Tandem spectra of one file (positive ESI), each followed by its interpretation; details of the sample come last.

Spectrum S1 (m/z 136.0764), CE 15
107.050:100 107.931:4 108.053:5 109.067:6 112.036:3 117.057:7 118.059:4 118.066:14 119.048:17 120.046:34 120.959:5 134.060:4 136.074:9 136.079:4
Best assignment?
Precursor loses H2O to 118.066. By mass alone: 118.066 C8H8N+, 107.050 C7H7O+. It comes off at 8.3 min.

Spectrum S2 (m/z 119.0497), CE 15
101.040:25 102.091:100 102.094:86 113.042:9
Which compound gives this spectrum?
The ion is C8H7O+. May be an in-source fragment. Some main peaks are unassigned, so the spectrum may be mixed. It comes off at 8.3 min.

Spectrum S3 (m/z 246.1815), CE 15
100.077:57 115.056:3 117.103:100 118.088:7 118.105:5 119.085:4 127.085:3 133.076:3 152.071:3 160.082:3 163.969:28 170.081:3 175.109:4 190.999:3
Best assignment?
Formula candidates: C11H24N3O3+ 0.11. By mass alone: 118.088 C5H12NO2+, 117.103 C5H13N2O+, 100.077 C5H10NO+. It comes off at 8.3 min.

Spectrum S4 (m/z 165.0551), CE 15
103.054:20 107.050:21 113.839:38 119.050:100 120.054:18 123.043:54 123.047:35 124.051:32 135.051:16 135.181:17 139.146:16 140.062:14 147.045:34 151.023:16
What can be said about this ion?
Ion formula probably C9H9O3+. It comes off at 8.4 min.

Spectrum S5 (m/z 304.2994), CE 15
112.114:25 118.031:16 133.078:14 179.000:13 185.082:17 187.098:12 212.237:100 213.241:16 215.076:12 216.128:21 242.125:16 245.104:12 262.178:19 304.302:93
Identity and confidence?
Ion formula probably C21H38N+. Some main peaks are unassigned, so the spectrum may be mixed. It comes off at 8.5 min.

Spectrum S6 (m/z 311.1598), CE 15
110.098:8[C7H12N+] 124.040:7[C6H6NO2+] 125.048:47[C6H7NO2+•] 126.130:6 130.087:14[C6H12NO2+] 140.071:100[C7H10NO2+] 141.073:10 147.991:13 152.073:9 154.089:6 166.088:6[C9H12NO2+] 224.129:17[C12H18NO3+ (C3H5NO2 lost)] 269.148:10 311.162:90[precursor]
What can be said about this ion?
C15H23N2O5+; most likely C15H22N2O5 as [M+H]+. No structure assigned. (p = 0.84). It comes off at 8.5 min.

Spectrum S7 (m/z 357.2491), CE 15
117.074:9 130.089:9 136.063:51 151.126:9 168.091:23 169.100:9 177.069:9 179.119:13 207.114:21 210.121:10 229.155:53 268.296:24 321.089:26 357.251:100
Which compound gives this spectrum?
Not annotated. It comes off at 8.6 min.

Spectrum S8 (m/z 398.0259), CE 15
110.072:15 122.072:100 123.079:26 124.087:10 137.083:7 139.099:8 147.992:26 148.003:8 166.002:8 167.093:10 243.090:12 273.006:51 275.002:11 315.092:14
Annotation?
By mass alone: 124.087 C6H10N3+, 122.072 C6H8N3+, 110.072 C5H8N3+. It comes off at 8.6 min.

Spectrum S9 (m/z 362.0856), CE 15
119.036:8[C5H3N4+] 136.062:100[C5H6N5+] 137.065:6
Best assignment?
C11H17N5O7P+; most likely C11H16N5O7P as [M+H]+. No structure assigned. (p = 0.74). It comes off at 8.6 min.
Candidates for C11H16N5O7P [M+H]+, with the chance of each: COP(=O)(O)OCC1OC(n2cnc3c(N)ncnc32)C(O)C1O, p=7%; 2'-O-methyladenosine 5'-monophosphate, COC1C(O)C(COP(=O)(O)O)OC1n1cnc2c(N)ncnc21, p=6%; Nc1ncnc2c1ncn2C1OC(C(O)CP(=O)(O)O)C(O)C1O, p=3%; something else, p=84%

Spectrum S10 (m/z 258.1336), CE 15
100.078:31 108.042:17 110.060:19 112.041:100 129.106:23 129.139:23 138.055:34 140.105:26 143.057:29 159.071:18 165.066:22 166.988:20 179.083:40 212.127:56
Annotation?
Ion formula probably C12H20NO5+. This ion alone may not settle the call. Some main peaks are unassigned, so the spectrum may be mixed. It comes off at 8.6 min.

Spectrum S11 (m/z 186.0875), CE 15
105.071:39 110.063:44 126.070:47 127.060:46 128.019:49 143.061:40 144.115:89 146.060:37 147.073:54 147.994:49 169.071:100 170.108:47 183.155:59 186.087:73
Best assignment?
Not annotated. It comes off at 8.6 min.

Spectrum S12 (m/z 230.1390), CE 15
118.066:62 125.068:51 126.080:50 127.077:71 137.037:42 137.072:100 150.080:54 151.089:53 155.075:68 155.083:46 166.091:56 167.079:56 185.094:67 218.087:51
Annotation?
Ion formula probably C11H20NO4+. This ion alone may not settle the call. Some main peaks are unassigned, so the spectrum may be mixed. It comes off at 8.6 min.

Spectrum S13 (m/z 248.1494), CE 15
103.039:61[C4H7O3+] 120.055:4 122.070:8 123.078:4 129.079:6 133.075:4 144.103:100[C7H14NO2+] 145.050:6[C6H9O4+] 145.105:10 162.112:4[C7H16NO3+ (C4H6O2 lost)] 189.078:6 191.002:4 208.784:6 248.150:42[precursor]
Annotation?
Tentatively the lipid CAR 4:0;O (C11H21NO5, [M+H]+). A better scan would help confirm this. (p = 0.54). It comes off at 8.7 min.

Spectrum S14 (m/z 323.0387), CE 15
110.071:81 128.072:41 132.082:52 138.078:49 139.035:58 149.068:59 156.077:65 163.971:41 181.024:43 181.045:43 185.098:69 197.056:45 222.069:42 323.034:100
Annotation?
By mass alone: 156.077 C6H10N3O2+, 110.071 C5H8N3+. Often a marker: 110.071 (histidine immonium); isomers are possible. It comes off at 8.7 min.

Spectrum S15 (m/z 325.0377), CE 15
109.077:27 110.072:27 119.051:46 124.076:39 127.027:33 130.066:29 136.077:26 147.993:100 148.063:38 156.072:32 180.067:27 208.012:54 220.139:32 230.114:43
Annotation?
By mass alone: 109.077 C6H9N2+. It comes off at 8.8 min.

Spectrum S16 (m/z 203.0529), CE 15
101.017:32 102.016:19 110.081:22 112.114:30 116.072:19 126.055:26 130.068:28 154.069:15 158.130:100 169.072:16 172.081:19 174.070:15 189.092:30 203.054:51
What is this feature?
Unknown. It comes off at 8.8 min.

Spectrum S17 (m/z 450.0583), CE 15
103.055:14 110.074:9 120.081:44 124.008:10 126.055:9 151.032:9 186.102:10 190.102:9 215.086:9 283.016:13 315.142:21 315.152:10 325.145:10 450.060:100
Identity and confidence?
By mass alone: 120.081 C8H10N+, 103.055 C8H7+. Often a marker: 120.081 (phenylalanine immonium); isomers are possible. It comes off at 8.9 min.

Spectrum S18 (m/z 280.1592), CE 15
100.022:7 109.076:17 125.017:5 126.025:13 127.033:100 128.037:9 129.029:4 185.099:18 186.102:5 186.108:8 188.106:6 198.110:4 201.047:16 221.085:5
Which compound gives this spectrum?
Formula candidates: C13H22N5S+ 0.12. By mass alone: 109.076 C6H9N2+. It comes off at 8.9 min.

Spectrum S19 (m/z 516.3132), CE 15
112.089:5 158.093:5[C6H12N3O2+] 175.120:8[C6H15N4O2+] 253.165:6[C11H25O6+] 257.162:19[C11H21N4O3+] 271.176:4 288.204:6[C12H26N5O3+] 304.073:16 338.095:3 399.234:14 417.246:69[C17H33N6O6+ (C5H9NO lost)] 418.245:9[C21H32N5O4+ (CH10N2O3 lost)] 475.125:22 516.314:100[precursor]
Which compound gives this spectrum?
C22H42N7O7+; most likely C22H41N7O7 as [M+H]+. No structure assigned. (p = 0.83). It comes off at 9.0 min.

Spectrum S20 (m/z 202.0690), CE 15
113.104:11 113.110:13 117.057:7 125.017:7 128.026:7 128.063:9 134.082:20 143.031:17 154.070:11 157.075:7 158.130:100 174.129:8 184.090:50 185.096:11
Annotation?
By mass alone: 134.082 C5H12NO3+. It comes off at 9.0 min.

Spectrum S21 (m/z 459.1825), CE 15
100.022:3 113.108:5[C6H13N2+] 127.033:70[C5H7N2S+] 128.036:4 184.091:30[C8H14N3S+] 185.095:20[C11H11N3+•] 186.086:11 186.106:100[C8H16N3S+] 187.109:10 188.102:5 230.096:53[C9H16N3O2S+] 231.099:5 312.112:3 328.107:3
What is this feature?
Ion formula probably C18H31N6O4S2+. (p = 0.57). It comes off at 9.1 min.

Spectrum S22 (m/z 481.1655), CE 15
127.033:17[C5H7N2S+] 149.015:22[C5H6N2NaS+] 165.010:27[C5H6N2NaOS+] 178.041:56 186.107:72[C8H16N3S+] 187.109:7 188.104:3 193.004:5 193.065:16 208.088:22 252.078:100 253.081:11 254.073:4 291.013:4[C12H12NaO3S2+]
What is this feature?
[2M+Na]+ of C9H15N3O2S; a weak lead is Ergothioneine, C[N+](C)(C)C(Cc1cnc([S-])[nH]1)C(=O)O or something close to it. This ion alone may not settle the call. (p = 0.57). It comes off at 9.1 min.

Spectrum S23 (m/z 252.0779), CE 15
110.072:12[C5H8N3+] 125.018:7[C5H5N2S+] 126.056:2 127.033:7[C5H7N2S+] 149.014:3 165.009:25 170.072:10 170.076:26[C7H12N3S+ (C2H3NaO2 lost)] 178.042:100[C6H9N3NaS+ (C3H6O2 lost)] 179.041:7 179.046:4 180.032:3 180.042:6 193.064:3
What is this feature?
[M+Na]+ of C9H15N3O2S; best candidate, uncertain: Ergothioneine, C[N+](C)(C)C(Cc1cnc([S-])[nH]1)C(=O)O. This ion alone may not settle the call. (p = 0.69). It comes off at 9.1 min.

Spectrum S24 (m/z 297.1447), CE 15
121.078:3 126.056:34[C6H8NO2+] 136.062:7[C4H10NO4+] 164.071:20[C9H10NO2+] 192.103:100[C11H14NO2+] 193.107:22 194.118:19[C11H16NO2+] 210.110:8 210.116:11 211.117:3 253.154:3 255.133:4 255.139:3 297.143:22[precursor]
What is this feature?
Ion formula probably C14H21N2O5+. (p = 0.68). It comes off at 9.1 min.
Candidates for C14H20N2O5 [M+H]+, with the chance of each: CC(=O)NC(CCCCn1cc(O)c(=O)cc1C)C(=O)O (in silico), p=9%; CC(=O)NC(CCCCn1ccc(=O)c(O)c1C)C(=O)O (in silico), p=4%; something else, p=87%

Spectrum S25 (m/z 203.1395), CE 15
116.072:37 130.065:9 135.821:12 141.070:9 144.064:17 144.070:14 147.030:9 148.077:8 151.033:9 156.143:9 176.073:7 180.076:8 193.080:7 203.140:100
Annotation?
By mass alone: 116.072 C5H10NO2+. It comes off at 9.2 min.

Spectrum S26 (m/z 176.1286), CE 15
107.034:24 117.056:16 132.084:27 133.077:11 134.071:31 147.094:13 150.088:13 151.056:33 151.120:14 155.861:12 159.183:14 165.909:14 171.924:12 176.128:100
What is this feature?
Ion formula probably C8H18NO3+. A better scan would help confirm this. Some main peaks are unassigned, so the spectrum may be mixed. It comes off at 9.2 min.

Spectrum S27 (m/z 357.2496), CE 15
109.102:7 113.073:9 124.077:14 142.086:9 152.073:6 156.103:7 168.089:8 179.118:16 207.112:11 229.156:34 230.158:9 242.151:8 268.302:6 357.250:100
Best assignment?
Formula candidates: C17H33N4O4+ 0.11. By mass alone: 156.103 C8H14NO2+, 124.077 C7H10NO+, 109.102 C8H13+. It comes off at 9.2 min.

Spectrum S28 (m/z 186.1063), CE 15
100.022:13[C4H6NS+ (C4H10N2 lost)] 106.067:2 109.121:1 114.111:2 126.024:1 127.034:100[C5H7N2S+ (C3H9N lost)] 128.031:1 128.037:3 129.028:4 186.107:10[precursor]
Identity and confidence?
Ion formula probably C8H16N3S+. (p = 0.81). It comes off at 9.2 min.

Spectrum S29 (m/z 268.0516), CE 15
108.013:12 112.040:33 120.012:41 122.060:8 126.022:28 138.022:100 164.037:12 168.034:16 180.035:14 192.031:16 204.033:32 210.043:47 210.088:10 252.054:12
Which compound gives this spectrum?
Ion formula probably C9H15KN3O2S+. This ion alone may not settle the call. It comes off at 9.3 min.

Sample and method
Instrument: Waters SYNAPT G2-S
